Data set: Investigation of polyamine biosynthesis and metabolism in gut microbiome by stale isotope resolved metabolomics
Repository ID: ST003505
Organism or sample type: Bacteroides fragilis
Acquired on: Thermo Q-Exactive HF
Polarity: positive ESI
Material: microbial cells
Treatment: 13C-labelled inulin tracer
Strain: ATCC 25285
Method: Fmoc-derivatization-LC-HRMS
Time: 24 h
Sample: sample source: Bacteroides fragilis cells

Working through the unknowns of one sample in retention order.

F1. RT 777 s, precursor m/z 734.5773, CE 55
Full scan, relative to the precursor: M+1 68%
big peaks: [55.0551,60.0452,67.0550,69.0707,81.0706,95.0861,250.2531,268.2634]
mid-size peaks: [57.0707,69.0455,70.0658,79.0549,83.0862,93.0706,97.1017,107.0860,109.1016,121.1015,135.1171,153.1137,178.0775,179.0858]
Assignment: Fragments with one fitting formula: 135.1171 C10H15+, 121.1015 C9H13+, 109.1016 C8H13+, 107.0860 C8H11+, 97.1017 C7H13+, 95.0861 C7H11+, 93.0706 C7H9+, 83.0862 C6H11+, 81.0706 C6H9+, 79.0549 C6H7+, 70.0658 C4H8N+, 69.0707 C5H9+, 69.0455 C3H5N2+, 67.0550 C5H7+, 60.0452 C2H6NO+, 57.0707 C4H9+. Formula: undetermined. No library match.

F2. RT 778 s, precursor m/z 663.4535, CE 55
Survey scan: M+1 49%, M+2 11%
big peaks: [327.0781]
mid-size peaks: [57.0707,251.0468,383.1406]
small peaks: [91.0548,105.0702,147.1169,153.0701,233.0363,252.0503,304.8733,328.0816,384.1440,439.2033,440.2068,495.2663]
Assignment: Likely formula C42H63O4P ([M+H]+, ion C42H64O4P+).

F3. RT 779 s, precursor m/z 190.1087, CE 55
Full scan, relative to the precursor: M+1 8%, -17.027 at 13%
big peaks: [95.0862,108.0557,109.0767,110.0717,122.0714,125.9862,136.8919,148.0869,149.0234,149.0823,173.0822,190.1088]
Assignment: Ion formula probably C9H12N5+.
Assigned peaks: 190.1088 precursor | 173.0822 C9H9N4+ (NH3 lost) | 149.0823 C7H9N4+ (C2H3N lost) | 148.0869 C8H10N3+ (CH2N2 lost) | 122.0714 C6H8N3+ (C3H4N2 lost) | 110.0717 C5H8N3+ (C4H4N2 lost) | 109.0767 C6H9N2+ (C3H3N3 lost) | 108.0557 C5H6N3+ (C4H6N2 lost)

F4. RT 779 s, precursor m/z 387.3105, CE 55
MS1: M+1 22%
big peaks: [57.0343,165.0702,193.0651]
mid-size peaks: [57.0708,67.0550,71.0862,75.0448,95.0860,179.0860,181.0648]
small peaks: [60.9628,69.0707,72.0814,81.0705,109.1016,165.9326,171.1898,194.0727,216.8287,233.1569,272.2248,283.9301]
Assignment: The ion is C22H43O5+.

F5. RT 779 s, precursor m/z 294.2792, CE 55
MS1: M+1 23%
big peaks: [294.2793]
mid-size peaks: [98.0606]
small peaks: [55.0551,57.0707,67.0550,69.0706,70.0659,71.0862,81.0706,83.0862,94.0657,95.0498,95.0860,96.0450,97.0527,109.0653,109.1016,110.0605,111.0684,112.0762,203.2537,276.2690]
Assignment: Likely formula C19H35NO ([M+H]+, ion C19H36NO+).
Assigned peaks: 294.2793 precursor | 276.2690 C19H34N+ (H2O lost) | 112.0762 C6H10NO+ | 110.0605 C6H8NO+ | 109.1016 C8H13+ | 109.0653 C7H9O+ | 98.0606 C5H8NO+ | 96.0450 C5H6NO+ | 95.0860 C7H11+ | 95.0498 C6H7O+ | 94.0657 C6H8N+ | 83.0862 C6H11+ | 81.0706 C6H9+ | 71.0862 C5H11+ | 70.0659 C4H8N+ | 69.0706 C5H9+ | 67.0550 C5H7+ | 57.0707 C4H9+ | 55.0551 C4H7+

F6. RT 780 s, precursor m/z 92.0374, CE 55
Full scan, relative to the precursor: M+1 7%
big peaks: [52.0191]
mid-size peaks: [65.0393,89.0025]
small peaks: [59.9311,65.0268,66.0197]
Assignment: Precursor loses HCN to 65.0268. Formula: undetermined. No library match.

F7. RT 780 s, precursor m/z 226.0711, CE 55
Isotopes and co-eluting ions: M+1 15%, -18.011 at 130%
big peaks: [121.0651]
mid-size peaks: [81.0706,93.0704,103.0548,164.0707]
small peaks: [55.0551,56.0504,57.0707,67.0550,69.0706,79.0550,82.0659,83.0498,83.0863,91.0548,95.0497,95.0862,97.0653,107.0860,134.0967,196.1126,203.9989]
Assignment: Likely formula C10H11NO5 ([M+H]+, ion C10H12NO5+).
Chance of each structure for C10H11NO5 [M+H]+: carboxy-[2-(4-hydroxyphenyl)ethyl]carbamic acid, O=C(O)N(CCc1ccc(O)cc1)C(=O)O 0.13 | not listed 0.87
Assigned peaks: 164.0707 C9H10NO2+ (CH2O3 lost) | 121.0651 C8H9O+ | 107.0860 C8H11+ | 103.0548 C8H7+ | 97.0653 C6H9O+ | 95.0862 C7H11+ | 95.0497 C6H7O+ | 93.0704 C7H9+ | 91.0548 C7H7+ | 83.0498 C5H7O+ | 82.0659 C5H8N+ | 81.0706 C6H9+ | 79.0550 C6H7+ | 69.0706 C5H9+ | 67.0550 C5H7+ | 57.0707 C4H9+ | 56.0504 C3H6N+ | 55.0551 C4H7+

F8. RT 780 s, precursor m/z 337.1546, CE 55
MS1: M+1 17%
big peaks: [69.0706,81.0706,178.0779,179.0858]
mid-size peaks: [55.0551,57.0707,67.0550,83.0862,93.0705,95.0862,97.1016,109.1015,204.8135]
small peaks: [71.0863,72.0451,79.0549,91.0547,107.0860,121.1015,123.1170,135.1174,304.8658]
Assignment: Fragments with one fitting formula: 135.1174 C10H15+, 123.1170 C9H15+, 121.1015 C9H13+, 109.1015 C8H13+, 107.0860 C8H11+, 97.1016 C7H13+, 95.0862 C7H11+, 93.0705 C7H9+, 91.0547 C7H7+, 83.0862 C6H11+, 81.0706 C6H9+, 79.0549 C6H7+, 72.0451 C3H6NO+, 71.0863 C5H11+, 69.0706 C5H9+, 67.0550 C5H7+. Formula: undetermined. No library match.

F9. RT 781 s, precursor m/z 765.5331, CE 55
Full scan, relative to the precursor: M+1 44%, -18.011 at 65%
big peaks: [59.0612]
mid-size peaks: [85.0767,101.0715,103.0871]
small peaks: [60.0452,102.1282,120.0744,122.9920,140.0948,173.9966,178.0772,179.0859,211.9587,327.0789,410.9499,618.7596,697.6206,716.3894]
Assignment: Fragments with one fitting formula: 103.0871 C4H11N2O+, 102.1282 C6H16N+, 101.0715 C4H9N2O+, 85.0767 C4H9N2+, 59.0612 C2H7N2+. Formula: undetermined. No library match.

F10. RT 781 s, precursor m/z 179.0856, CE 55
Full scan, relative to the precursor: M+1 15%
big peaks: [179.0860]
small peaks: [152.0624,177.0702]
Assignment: The ion is C14H11+.

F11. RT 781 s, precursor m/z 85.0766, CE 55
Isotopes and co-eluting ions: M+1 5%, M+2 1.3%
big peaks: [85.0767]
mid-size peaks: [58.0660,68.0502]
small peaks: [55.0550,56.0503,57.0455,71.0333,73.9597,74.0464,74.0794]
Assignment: Precursor loses NH3 to 68.0502, HCN to 58.0660, C2H4 to 57.0455. Fragments with one fitting formula: 68.0502 C4H6N+, 57.0455 C2H5N2+, 56.0503 C3H6N+, 55.0550 C4H7+. Formula: undetermined. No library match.

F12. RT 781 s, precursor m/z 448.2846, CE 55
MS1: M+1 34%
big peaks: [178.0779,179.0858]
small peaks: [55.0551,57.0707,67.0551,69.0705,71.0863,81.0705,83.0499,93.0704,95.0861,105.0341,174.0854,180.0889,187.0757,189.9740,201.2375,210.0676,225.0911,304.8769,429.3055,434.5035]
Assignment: Ion formula probably C29H38NO3+.
Assigned peaks: 187.0757 C12H11O2+ | 179.0858 C14H11+ | 178.0779 C14H10+• | 69.0705 C5H9+ | 57.0707 C4H9+ | 55.0551 C4H7+

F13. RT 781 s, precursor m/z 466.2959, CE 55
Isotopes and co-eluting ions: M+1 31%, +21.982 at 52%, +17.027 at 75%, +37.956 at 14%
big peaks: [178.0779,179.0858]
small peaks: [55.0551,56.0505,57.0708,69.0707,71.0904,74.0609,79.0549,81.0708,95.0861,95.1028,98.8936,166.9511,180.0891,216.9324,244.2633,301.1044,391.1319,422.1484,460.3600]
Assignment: Ion formula probably C29H40NO4+. Class: Fluorenes.
Assigned peaks: 179.0858 C14H11+ | 178.0779 C14H10+• | 74.0609 C3H8NO+ | 69.0707 C5H9+

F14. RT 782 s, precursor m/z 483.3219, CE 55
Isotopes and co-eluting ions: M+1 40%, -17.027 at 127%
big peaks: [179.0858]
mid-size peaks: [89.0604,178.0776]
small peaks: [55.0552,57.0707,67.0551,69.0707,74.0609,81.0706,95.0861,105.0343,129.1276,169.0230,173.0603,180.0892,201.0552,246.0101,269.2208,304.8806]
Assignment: Likely formula C29H39NO4 ([M+NH4]+, ion C29H43N2O4+).
Assigned peaks: 201.0552 C12H9O3+ | 179.0858 C14H11+ | 178.0776 C14H10+• | 105.0343 C7H5O+ | 95.0861 C7H11+ | 81.0706 C6H9+ | 74.0609 C3H8NO+ | 69.0707 C5H9+ | 57.0707 C4H9+

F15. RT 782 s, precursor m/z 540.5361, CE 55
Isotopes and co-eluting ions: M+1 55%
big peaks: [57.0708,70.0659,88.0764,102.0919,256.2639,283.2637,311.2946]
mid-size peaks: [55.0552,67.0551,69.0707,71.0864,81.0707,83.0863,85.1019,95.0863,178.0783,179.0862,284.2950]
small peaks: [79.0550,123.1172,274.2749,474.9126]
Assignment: The ion is C34H70NO3+.
Assigned peaks: 283.2637 C18H35O2+ | 274.2749 C16H36NO2+ | 256.2639 C16H34NO+ | 123.1172 C9H15+ | 95.0863 C7H11+ | 85.1019 C6H13+ | 83.0863 C6H11+ | 81.0707 C6H9+ | 79.0550 C6H7+ | 71.0864 C5H11+ | 69.0707 C5H9+ | 67.0551 C5H7+ | 57.0708 C4H9+ | 55.0552 C4H7+

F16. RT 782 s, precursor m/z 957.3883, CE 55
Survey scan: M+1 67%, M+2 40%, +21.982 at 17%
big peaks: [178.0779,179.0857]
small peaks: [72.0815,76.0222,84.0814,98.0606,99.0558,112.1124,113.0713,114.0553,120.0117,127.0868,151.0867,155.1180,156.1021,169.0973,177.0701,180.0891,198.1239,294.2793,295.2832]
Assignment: Fragments with one fitting formula: 127.0868 C6H11N2O+, 113.0713 C5H9N2O+, 72.0815 C4H10N+. Formula: undetermined. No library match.

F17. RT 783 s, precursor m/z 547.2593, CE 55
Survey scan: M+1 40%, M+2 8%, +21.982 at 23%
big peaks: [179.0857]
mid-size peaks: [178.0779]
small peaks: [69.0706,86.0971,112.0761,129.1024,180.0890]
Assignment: Ion formula probably C35H35N2O4+.
Assigned peaks: 179.0857 C14H11+ | 178.0779 C14H10+• | 86.0971 C5H12N+ | 69.0706 C5H9+

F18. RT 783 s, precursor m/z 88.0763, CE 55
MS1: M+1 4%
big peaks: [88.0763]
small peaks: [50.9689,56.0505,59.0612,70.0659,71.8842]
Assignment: Precursor loses H2O to 70.0659, CH4O to 56.0505. Fragments with one fitting formula: 70.0659 C4H8N+, 59.0612 C2H7N2+. Formula: undetermined. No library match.

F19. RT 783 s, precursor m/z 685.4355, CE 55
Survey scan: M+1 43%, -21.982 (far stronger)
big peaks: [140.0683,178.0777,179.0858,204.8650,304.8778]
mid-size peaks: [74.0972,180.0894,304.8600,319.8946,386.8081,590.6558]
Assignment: Ion formula probably C42H63NaO4P+. Another ion of the same compound would help confirm this. Much of the strong signal is not assigned to this ion.

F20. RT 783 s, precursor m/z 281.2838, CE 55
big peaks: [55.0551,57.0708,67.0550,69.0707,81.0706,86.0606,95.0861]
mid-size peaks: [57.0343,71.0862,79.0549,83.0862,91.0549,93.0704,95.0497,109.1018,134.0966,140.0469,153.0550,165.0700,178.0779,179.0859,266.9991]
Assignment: Ion formula probably C19H37O+. The spectrum may be mixed.
Chance of each structure for C19H36O [M+H]+: 2-[(Z)-dodec-2-enyl]-3-pentyloxirane, CCCCCCCCCC=CCC1OC1CCCCC 0.06 | 2-butyl-3-[(Z)-tridec-2-enyl]oxirane, CCCCCCCCCCC=CCC1OC1CCCC 0.05 | 9S,10R-Epoxy-6Z-nonadecene, CCCCCC=CCC1OC1CCCCCCCCC 0.04 | not listed 0.85
Assigned peaks: 109.1018 C8H13+ | 95.0861 C7H11+ | 93.0704 C7H9+ | 83.0862 C6H11+ | 81.0706 C6H9+ | 79.0549 C6H7+ | 71.0862 C5H11+ | 69.0707 C5H9+ | 67.0550 C5H7+ | 57.0708 C4H9+ | 57.0343 C3H5O+ | 55.0551 C4H7+

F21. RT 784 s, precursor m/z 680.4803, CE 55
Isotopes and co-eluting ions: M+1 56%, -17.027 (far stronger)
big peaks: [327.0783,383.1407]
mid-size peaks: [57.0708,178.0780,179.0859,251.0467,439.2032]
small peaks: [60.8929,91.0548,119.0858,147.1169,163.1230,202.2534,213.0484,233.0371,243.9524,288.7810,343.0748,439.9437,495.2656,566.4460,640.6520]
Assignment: Likely formula C42H63O4P ([M+NH4]+, ion C42H67NO4P+).

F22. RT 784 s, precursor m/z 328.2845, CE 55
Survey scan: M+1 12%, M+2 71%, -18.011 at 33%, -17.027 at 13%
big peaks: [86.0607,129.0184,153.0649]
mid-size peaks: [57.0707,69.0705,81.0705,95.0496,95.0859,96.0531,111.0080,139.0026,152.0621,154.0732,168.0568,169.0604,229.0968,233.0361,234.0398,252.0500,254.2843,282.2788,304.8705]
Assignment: Likely formula C19H37NO3 ([M+H]+, ion C19H38NO3+). Much of the strong signal is not assigned to this ion.
